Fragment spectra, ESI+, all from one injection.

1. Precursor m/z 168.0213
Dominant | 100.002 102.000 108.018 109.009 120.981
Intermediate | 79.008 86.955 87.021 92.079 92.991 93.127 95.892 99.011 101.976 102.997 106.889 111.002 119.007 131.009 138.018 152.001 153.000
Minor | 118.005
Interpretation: Probably not a sample metabolite as such: magnesium adduct ion, MgC5H8N2OS+. (p = 0.67). RT = 0.6 min

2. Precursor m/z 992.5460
Dominant | 141.019 [C6H5O4+] 191.181 [C14H23+] 421.347 [C30H45O+] 439.358 [C30H47O2+]
Intermediate | 93.071 [C7H9+] 95.087 [C7H11+] 119.086 [C9H11+] 121.101 [C9H13+] 127.039 [C6H7O3+] 135.118 [C10H15+] 137.133 [C10H17+] 145.051 [C6H9O4+] 147.118 [C11H15+] 149.134 [C11H17+] 157.106 159.029 [C6H7O5+] 161.132 [C12H17+] 171.116 [C13H15+] 173.135 175.150 [C13H19+] 187.149 [C14H19+] 189.162 [C14H21+] 199.150 [C15H19+] 201.165 [C15H21+] 203.180 [C15H23+] 213.168 231.175 [C16H23O+] 249.183 [C16H25O2+] 403.335 [C30H43+] 422.354 440.361 457.368 [C30H49O3+] 583.404 601.412 602.415 777.443 [C35H69O18+]
Interpretation: C48H82NO20+; most likely C48H78O20 as [M+NH4]+. No structure assigned. (p = 0.74). RT = 2.2 min

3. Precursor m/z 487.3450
Dominant | 189.166 [C14H21+] 451.323 [C30H43O3+ loss of 2 H2O] 469.333 [C30H45O4+ loss of H2O]
Intermediate | 93.071 [C7H9+] 95.085 [C7H11+] 107.087 [C8H11+] 109.103 [C8H13+] 119.088 121.102 [C9H13+] 123.116 [C9H15+] 133.103 [C10H13+] 135.118 [C10H15+] 147.119 [C11H15+] 159.120 161.096 [C11H13O+] 161.134 163.149 [C12H19+] 169.105 173.134 [C13H17+] 175.151 177.168 187.151 191.182 201.168 203.180 [C15H23+] 205.162 207.178 265.196 [C20H25+] 303.198 [C19H27O3+] 395.337 423.327 [C29H43O2+ loss of CH2O2 + H2O] 424.328 441.337 [C29H45O3+ loss of CH2O2] 452.326 470.334 487.348
Interpretation: C30H47O5+; most likely C30H46O5 as [M+H]+. No structure assigned. (p = 0.88). RT = 2.5 min.
Candidates for C30H46O5 [M+H]+, with the chance of each: CC1(C(=O)O)CCC2(C(=O)O)CCC3(C)C(=CCC4C5(C)CCC(O)C(C)(C)C5CCC43C)C2C1 (0.07); C=C(C(=O)O)C1CCC2(C(=O)O)CCC3(C)C(CCC4C5(C)CCC(O)C(C)(C)C5CCC43C)C12 (0.03); Quinovic acid, CC1CCC2(C(=O)O)CCC3(C(=O)O)C(=CCC4C5(C)CCC(O)C(C)(C)C5CCC43C)C2C1C (0.03); something else (0.87)

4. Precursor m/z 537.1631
Dominant | 133.029 [C8H5O2+] 161.023 [C9H5O3+] 193.051 [C10H9O4+] 203.036 [C11H7O4+] 235.060 [C12H11O5+]
Intermediate | 105.039 122.037 131.053 134.030 137.063 145.053 147.047 151.039 [C8H7O3+] 152.046 161.055 162.029 165.056 [C9H9O3+] 173.058 [C11H9O2+] 175.040 [C10H7O3+] 204.038 211.058 [C10H11O5+] 221.045 [C11H9O5+] 225.085 253.067
Minor | 133.081 134.007 161.181 175.100 177.053 [C10H9O3+] 179.036 [C9H7O4+] 189.019 267.127 273.184 [C18H25O2+] 293.082 449.259 482.175
Interpretation: Ion formula probably C25H29O13+. (p = 0.77). RT = 2.8 min

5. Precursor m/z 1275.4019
Dominant | 161.061 [C10H9O2+]
Intermediate | 131.051 [C9H7O+] 162.067 313.094 631.204
Minor | 105.034 132.057 133.066 193.049 [C10H9O4+] 235.064 239.054 281.069 314.102 [C17H16NO5+] 503.124 591.202 635.201 645.172 653.184 667.159
Interpretation: Ion formula probably C58H71N2O30+. This ion alone may not settle the call. (p = 0.67). RT = 2.8 min

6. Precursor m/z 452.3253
Dominant | 155.072 [C8H11O3+] 157.085 [C8H13O3+] 163.135
Intermediate | 83.049 [C5H7O+] 89.021 89.059 [C4H9O2+] 95.085 [C7H11+] 101.096 [C6H13O+] 112.052 113.058 [C6H9O2+] 127.076 [C7H11O2+] 137.064 138.064 145.123 [C8H17O2+] 164.142 [C11H18N+] 217.109 [C10H17O5+] 219.010 229.148 255.152 262.140 263.240 273.168 317.198 435.301 [C22H43O8+ loss of NH3]
Interpretation: Composition C22H46NO8+; not identified further. A better scan would help confirm this. (p = 0.90). RT = 3.9 min

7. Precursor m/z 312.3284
Dominant | 312.330
Intermediate | 71.051 [C4H7O+] 88.075 [C4H10NO+] 256.268
Minor | 209.014
Interpretation: Ion formula probably C20H42NO+. (p = 0.59). RT = 5.0 min.
Candidates for C20H41NO [M+H]+, with the chance of each: N-butylhexadecanamide, CCCCCCCCCCCCCCCC(=O)NCCCC (0.30); N-hexadecylbutanamide, CCCCCCCCCCCCCCCCNC(=O)CCC (0.03); something else (0.67)

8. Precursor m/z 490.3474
Dominant | 249.070 305.133 [C17H22O3P+] 361.194 [C21H30O3P+] 417.257 [C25H38O3P+ loss of C4H11N] 473.320 [C29H46O3P+ loss of NH3]
Intermediate | 147.116 [C11H15+] 173.037 250.074 306.132 362.195 418.260 474.325
Minor | 229.099 305.087 473.237
Interpretation: Ion formula probably C29H49NO3P+. (p = 0.78). RT = 5.2 min.
Candidates for C29H45O3P [M+NH4]+, with the chance of each: bis(2,4-ditert-butylphenyl) methyl phosphite, COP(Oc1ccc(C(C)(C)C)cc1C(C)(C)C)Oc1ccc(C(C)(C)C)cc1C(C)(C)C (0.30); CC(C)(C)c1ccc(OP(C)(=O)Oc2ccc(C(C)(C)C)cc2C(C)(C)C)c(C(C)(C)C)c1 (0.11); something else (0.59)

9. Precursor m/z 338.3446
Dominant | 97.103 [C7H13+] 107.087 [C8H11+] 303.307 [C22H39+ loss of H2O + NH3] 321.318 [C22H41O+ loss of NH3] 338.345 [C22H44NO+ (precursor)]
Intermediate | 70.067 72.081 [C4H10N+] 79.057 83.087 [C6H11+] 93.071 [C7H9+] 95.088 100.077 [C5H10NO+] 105.047 109.099 [C8H13+] 111.080 [C7H11O+] 114.093 [C6H12NO+] 121.103 135.119 139.114 142.121 [C8H16NO+] 149.135 153.124 156.140 163.151 165.167 191.179 198.185 [C12H24NO+] 205.197 212.204 219.212 237.217 240.271 [C16H34N+ loss of C6H10O] 268.265 [C17H34NO+ loss of C5H10] 282.276 [C18H36NO+ loss of C4H8] 296.291 320.333 [C22H42N+ loss of H2O]
Interpretation: A weak lead: FA 22:1 amide, C22H43NO, [M+H]+. (p = 0.56). RT = 5.2 min

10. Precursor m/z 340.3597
Dominant | 88.078 [C4H10NO+] 340.359 [C22H46NO+ (precursor)]
Minor | 71.052 84.083 103.054 172.160 284.302 285.298 336.886
Interpretation: C22H46NO+; most likely C22H45NO as [M+H]+. No structure assigned. A better scan would help confirm this. (p = 0.85). RT = 5.4 min.
Candidates for C22H45NO [M+H]+, with the chance of each: N-octadecylbutanamide, CCCCCCCCCCCCCCCCCCNC(=O)CCC (0.38); 2-methyl-N-octadecylpropanamide, CCCCCCCCCCCCCCCCCCNC(=O)C(C)C (0.04); something else (0.58)

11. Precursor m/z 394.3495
Dominant | 134.097 [C9H12N+] 394.347 [C28H44N+ (precursor)]
Intermediate | 135.100 322.253 [C23H32N+ loss of C5H12] 323.257
Minor | 106.065 118.078 236.139 250.160 251.164 252.168
Interpretation: [M+H]+ of C28H43N; best candidate, uncertain: DODPA, CC(C)(C)CC(C)(C)c1ccc(Nc2ccc(C(C)(C)CC(C)(C)C)cc2)cc1. (p = 0.70). RT = 5.7 min.
Candidates for C28H43N [M+H]+, with the chance of each: DODPA, CC(C)(C)CC(C)(C)c1ccc(Nc2ccc(C(C)(C)CC(C)(C)C)cc2)cc1 (0.70); CCCCCC(C)(C)c1ccc(Nc2ccc(C(C)(C)CCCCC)cc2)cc1 (0.12); CCC(C)(C)C(C)(C)c1ccc(Nc2ccc(C(C)(C)C(C)(C)CC)cc2)cc1 (0.04); something else (0.14)

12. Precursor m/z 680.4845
Dominant | 383.144 [C22H24O4P+] 439.202 [C26H32O4P+] 495.268 [C30H40O4P+] 551.329 [C34H48O4P+] 607.393 [C38H56O4P+ loss of C4H11N] 663.455 [C42H64O4P+ loss of NH3] 664.463
Intermediate | 251.047 327.081 440.209 496.271 552.338 608.400
Minor | 147.117 307.102 328.092 384.146 497.245 553.333 609.391 665.466
Interpretation: Likely Tris(2,4-di-tert-butylphenyl)phosphate, CC(C)(C)c1ccc(OP(=O)(Oc2ccc(C(C)(C)C)cc2C(C)(C)C)Oc2ccc(C(C)(C)C)cc2C(C)(C)C)c(C(C)(C)C)c1 (C42H63O4P, [M+NH4]+). Likely class: Organic phosphoric acids and derivatives. (p = 0.85). RT = 6.8 min.
Candidates for C42H63O4P [M+NH4]+, with the chance of each: Tris(2,4-di-tert-butylphenyl)phosphate, CC(C)(C)c1ccc(OP(=O)(Oc2ccc(C(C)(C)C)cc2C(C)(C)C)Oc2ccc(C(C)(C)C)cc2C(C)(C)C)c(C(C)(C)C)c1 (0.85); something else (0.15)

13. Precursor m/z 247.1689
Dominant | 124.088 [C6H10N3+]
Intermediate | 107.061 [C6H7N2+] 148.089 165.116 189.115 [C10H13N4+ loss of C2H6N2]
Minor | 83.060 [C4H7N2+] 149.091 206.143
Interpretation: Ion formula probably C12H19N6+. (p = 0.74). RT = 7.8 min

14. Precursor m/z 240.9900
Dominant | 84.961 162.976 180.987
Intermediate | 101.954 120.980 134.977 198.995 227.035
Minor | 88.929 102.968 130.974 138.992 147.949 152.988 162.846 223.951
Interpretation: Reads as inorganic or metal-containing ion. (p = 0.80). RT = 7.9 min

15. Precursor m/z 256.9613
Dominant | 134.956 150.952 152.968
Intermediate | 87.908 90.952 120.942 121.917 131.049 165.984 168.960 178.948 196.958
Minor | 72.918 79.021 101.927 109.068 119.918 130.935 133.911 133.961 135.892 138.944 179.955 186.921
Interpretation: Reads as inorganic or metal-containing ion. (p = 0.80). RT = 8.0 min

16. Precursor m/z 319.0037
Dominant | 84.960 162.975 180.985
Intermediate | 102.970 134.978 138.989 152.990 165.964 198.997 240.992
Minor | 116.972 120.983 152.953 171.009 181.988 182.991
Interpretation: Reads as inorganic or metal-containing ion. (p = 0.80). RT = 8.0 min

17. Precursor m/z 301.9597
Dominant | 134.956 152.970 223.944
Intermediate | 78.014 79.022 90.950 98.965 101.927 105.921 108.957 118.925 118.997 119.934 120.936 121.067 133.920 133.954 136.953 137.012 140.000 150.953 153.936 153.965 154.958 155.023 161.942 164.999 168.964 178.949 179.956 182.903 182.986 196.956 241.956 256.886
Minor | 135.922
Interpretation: Reads as inorganic or metal-containing ion. (p = 0.80). RT = 8.0 min

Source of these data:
Instrument: Maxis II HD Bruker q-TOF
Preparation in this study: Pooled pure compounds per plate column, analysed by LC-ESI-MS/MS on a Maxis II HD Bruker q-TOF in positive mode with one LC method.
Material: 2-(2-oxo-8,9-dihydrofuro[2,3-h]chromen-8-yl)propan-2-yl acetate
Run type: standard
Dataset: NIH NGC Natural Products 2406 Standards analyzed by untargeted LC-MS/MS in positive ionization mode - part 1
